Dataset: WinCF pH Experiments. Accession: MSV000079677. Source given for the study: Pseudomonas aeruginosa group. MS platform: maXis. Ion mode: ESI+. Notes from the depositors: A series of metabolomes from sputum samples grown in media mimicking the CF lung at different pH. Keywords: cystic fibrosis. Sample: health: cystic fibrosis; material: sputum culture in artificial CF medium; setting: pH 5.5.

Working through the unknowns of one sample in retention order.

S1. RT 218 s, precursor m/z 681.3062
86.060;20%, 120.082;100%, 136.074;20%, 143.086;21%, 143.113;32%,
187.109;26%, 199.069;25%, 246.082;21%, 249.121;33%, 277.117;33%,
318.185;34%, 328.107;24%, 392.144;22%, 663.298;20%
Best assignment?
Small ions: 143.086 C11H11+, 120.082 C8H10N+, 86.060 C4H8NO+. Often a marker: 120.082 (phenylalanine immonium); isomers are possible. Ranked ion formulas (unconfirmed): C29H49N2O16+ 0.09.

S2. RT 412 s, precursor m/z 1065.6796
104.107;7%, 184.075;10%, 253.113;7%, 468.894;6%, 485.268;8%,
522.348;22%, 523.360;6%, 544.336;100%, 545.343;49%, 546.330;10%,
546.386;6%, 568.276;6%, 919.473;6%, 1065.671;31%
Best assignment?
Tentative composition C52H104N2NaO14P2+. This ion alone may not settle the call. Some main peaks are unassigned, so the spectrum may be mixed.

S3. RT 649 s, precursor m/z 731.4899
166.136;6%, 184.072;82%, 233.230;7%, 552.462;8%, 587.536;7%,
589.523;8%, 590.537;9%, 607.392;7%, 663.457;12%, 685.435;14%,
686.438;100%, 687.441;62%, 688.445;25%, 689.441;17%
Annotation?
Precursor loses C3H6 to 689.441.

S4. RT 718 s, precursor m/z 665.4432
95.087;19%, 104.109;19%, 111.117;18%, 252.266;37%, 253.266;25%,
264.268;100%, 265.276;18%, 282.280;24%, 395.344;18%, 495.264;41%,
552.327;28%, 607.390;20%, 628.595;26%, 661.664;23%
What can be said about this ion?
Small ions: 111.117 C8H15+.

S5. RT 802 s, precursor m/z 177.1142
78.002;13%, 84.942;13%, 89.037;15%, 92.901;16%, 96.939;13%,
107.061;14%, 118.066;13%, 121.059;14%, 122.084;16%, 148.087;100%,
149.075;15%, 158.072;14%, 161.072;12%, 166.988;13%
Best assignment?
Tentative composition C9H13N4+. This scan alone may not settle the call.
